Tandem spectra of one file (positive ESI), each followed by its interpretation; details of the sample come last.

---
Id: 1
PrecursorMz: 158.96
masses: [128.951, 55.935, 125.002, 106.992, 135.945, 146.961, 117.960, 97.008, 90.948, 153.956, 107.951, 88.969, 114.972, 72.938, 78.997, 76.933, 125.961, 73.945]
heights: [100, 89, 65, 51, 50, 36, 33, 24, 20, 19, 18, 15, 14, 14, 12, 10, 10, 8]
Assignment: Reads as inorganic or metal-containing ion. RT 244 s.

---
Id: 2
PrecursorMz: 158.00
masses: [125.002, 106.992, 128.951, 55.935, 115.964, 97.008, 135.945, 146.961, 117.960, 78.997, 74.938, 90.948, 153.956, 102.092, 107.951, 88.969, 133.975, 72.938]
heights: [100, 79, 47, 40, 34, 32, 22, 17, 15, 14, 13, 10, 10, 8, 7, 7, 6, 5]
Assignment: Reads as inorganic or metal-containing ion. RT 244 s.

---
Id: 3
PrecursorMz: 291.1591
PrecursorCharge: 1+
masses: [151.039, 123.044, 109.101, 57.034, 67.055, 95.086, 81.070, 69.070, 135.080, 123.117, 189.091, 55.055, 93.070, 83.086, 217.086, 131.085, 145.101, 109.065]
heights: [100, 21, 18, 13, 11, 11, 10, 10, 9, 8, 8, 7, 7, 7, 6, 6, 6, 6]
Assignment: By mass alone: 151.039 C8H7O3+, 145.101 C11H13+, 135.080 C9H11O+, 131.085 C10H11+, 123.117 C9H15+, 123.044 C7H7O2+, 109.101 C8H13+, 109.065 C7H9O+, 95.086 C7H11+, 93.070 C7H9+, 83.086 C6H11+, 81.070 C6H9+, 69.070 C5H9+, 67.055 C5H7+. RT 245 s.

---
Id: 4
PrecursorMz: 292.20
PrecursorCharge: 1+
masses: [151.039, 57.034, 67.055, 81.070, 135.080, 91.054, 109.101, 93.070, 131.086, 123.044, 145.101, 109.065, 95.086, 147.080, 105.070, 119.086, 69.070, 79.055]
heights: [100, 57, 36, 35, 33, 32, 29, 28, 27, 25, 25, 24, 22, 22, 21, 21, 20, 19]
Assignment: Ion formula probably C18H27O3+. What was isolated is the M+1 isotope of that ion. RT 246 s.

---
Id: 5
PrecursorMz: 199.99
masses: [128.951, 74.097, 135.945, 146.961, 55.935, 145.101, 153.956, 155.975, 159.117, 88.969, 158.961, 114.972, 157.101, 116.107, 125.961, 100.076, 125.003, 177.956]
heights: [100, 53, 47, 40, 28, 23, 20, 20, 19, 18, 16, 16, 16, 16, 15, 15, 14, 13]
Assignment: Probably not a sample metabolite as such: iron adduct ion, FeC4H13O3Cl+. RT 247 s.

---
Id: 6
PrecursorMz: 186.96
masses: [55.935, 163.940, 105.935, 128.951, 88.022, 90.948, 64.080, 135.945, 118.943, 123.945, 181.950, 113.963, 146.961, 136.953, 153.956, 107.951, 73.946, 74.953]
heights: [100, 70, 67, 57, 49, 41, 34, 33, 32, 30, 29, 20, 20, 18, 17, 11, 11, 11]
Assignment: Reads as inorganic or metal-containing ion. RT 247 s.

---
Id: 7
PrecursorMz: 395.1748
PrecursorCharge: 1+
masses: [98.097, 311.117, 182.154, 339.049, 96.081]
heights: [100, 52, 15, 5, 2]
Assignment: By mass alone: 98.097 C6H12N+. RT 247 s.

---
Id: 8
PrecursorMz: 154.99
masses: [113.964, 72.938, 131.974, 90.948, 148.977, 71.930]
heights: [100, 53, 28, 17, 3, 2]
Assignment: Reads as inorganic or metal-containing ion. RT 247 s.

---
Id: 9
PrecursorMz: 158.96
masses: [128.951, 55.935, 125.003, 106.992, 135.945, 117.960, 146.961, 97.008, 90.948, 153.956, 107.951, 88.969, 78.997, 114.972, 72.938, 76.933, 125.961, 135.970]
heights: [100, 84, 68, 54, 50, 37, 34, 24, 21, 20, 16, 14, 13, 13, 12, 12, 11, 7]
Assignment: Reads as inorganic or metal-containing ion. RT 248 s.

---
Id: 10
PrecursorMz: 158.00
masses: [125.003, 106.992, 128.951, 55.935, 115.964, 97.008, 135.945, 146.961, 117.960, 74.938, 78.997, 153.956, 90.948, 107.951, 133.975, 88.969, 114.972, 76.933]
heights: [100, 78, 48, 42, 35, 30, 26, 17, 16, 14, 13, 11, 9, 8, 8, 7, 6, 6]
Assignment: Reads as inorganic or metal-containing ion. RT 248 s.

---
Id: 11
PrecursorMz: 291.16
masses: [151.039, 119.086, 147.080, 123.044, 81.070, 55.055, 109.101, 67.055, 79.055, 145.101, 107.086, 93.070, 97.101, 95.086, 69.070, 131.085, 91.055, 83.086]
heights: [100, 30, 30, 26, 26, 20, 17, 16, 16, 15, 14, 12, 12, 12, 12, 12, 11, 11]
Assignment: By mass alone: 151.039 C8H7O3+, 147.080 C10H11O+, 145.101 C11H13+, 131.085 C10H11+, 123.044 C7H7O2+, 119.086 C9H11+, 109.101 C8H13+, 107.086 C8H11+, 97.101 C7H13+, 95.086 C7H11+, 93.070 C7H9+, 91.055 C7H7+, 83.086 C6H11+, 81.070 C6H9+, 79.055 C6H7+, 69.070 C5H9+, 67.055 C5H7+. RT 248 s.

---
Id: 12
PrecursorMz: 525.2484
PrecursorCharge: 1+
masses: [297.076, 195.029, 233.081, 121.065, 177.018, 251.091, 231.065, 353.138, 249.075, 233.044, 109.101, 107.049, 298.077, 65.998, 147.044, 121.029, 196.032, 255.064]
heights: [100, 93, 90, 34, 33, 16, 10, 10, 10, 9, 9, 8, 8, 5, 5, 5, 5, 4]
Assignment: By mass alone: 121.065 C8H9O+, 109.101 C8H13+, 107.049 C7H7O+. RT 249 s.

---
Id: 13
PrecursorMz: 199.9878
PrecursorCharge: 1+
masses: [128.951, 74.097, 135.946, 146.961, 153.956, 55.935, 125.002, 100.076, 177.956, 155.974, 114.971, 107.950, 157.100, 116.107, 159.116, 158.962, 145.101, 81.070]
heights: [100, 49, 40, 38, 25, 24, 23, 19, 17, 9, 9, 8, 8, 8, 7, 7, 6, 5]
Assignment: Probably not a sample metabolite as such: iron adduct ion, FeC5H8N2O3+. RT 250 s.

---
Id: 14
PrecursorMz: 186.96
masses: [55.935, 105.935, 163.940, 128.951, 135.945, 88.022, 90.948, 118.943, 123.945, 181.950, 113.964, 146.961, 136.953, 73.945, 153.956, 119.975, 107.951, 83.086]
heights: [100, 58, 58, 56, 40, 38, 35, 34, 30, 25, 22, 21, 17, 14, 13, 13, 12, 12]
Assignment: Reads as inorganic or metal-containing ion. RT 250 s.

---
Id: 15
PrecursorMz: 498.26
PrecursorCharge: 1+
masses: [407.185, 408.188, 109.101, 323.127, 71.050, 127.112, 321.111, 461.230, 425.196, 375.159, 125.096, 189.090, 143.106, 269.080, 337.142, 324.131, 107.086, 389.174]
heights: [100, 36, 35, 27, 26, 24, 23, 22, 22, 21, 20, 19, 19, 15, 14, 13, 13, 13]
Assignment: By mass alone: 143.106 C8H15O2+, 127.112 C8H15O+, 125.096 C8H13O+, 109.101 C8H13+, 107.086 C8H11+, 71.050 C4H7O+. RT 250 s.

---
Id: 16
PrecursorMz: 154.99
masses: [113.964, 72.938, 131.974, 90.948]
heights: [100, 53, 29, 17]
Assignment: Reads as inorganic or metal-containing ion. RT 251 s.

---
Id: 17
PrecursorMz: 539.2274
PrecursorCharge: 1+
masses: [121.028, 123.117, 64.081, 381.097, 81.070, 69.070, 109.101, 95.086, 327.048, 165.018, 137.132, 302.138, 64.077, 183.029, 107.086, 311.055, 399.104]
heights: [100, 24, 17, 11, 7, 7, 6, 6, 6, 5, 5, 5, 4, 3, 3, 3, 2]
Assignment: By mass alone: 137.132 C10H17+, 123.117 C9H15+, 109.101 C8H13+, 95.086 C7H11+, 81.070 C6H9+, 69.070 C5H9+. RT 251 s.

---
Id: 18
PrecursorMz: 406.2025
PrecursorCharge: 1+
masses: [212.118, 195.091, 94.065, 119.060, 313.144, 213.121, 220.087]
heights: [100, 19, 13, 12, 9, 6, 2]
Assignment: By mass alone: 119.060 C7H7N2+, 94.065 C6H8N+. RT 251 s.

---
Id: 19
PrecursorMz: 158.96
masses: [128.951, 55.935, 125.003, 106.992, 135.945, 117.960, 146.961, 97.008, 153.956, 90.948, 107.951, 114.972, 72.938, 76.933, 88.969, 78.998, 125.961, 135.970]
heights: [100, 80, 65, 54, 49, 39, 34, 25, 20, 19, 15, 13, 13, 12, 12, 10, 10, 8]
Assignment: Reads as inorganic or metal-containing ion. RT 251 s.

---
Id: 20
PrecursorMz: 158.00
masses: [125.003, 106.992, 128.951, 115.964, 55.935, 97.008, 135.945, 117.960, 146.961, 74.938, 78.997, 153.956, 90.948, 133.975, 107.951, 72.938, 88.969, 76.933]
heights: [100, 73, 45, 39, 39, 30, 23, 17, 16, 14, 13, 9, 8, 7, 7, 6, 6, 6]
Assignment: Reads as inorganic or metal-containing ion. RT 251 s.

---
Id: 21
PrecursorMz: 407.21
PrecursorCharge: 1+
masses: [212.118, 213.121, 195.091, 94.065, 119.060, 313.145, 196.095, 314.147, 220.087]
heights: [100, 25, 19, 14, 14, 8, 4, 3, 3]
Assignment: By mass alone: 119.060 C7H7N2+, 94.065 C6H8N+. RT 252 s.

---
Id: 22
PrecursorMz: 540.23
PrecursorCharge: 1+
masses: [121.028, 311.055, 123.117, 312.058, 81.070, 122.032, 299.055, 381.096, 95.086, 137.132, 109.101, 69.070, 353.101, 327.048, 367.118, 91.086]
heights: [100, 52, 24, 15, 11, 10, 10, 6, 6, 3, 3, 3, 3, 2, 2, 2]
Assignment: Ion formula probably C30H35O9+. What was isolated is the M+1 isotope of that ion. RT 252 s.

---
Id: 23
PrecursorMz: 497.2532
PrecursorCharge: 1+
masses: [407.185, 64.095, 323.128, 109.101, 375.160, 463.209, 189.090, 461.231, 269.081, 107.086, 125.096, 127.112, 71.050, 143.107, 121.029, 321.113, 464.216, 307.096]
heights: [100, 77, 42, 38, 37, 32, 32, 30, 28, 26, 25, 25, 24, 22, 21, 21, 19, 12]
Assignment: By mass alone: 143.107 C8H15O2+, 127.112 C8H15O+, 125.096 C8H13O+, 109.101 C8H13+, 107.086 C8H11+, 71.050 C4H7O+. RT 252 s.

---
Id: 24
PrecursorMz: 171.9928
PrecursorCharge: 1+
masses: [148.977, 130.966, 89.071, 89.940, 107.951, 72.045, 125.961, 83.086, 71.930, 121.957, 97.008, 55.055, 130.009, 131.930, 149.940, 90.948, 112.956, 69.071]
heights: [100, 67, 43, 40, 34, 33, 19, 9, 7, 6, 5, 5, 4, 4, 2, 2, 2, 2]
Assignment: Reads as inorganic or metal-containing ion. RT 253 s.

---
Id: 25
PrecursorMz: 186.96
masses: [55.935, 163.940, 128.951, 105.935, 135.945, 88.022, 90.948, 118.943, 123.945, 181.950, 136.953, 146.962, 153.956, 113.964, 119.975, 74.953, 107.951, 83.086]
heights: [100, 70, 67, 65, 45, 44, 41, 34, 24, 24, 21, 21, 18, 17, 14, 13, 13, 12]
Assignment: Reads as inorganic or metal-containing ion. RT 254 s.

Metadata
Organism or sample type: Euphorbiaceae
Mass spectrometer: Q-Exactive Plus
Preparation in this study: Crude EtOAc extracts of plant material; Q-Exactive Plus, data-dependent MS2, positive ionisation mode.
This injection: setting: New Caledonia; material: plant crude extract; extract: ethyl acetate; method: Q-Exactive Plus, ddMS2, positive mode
Title: New Caledonian Euphorbiaceae part1
Tags: euphorbiaceae, new-caledonia
MassIVE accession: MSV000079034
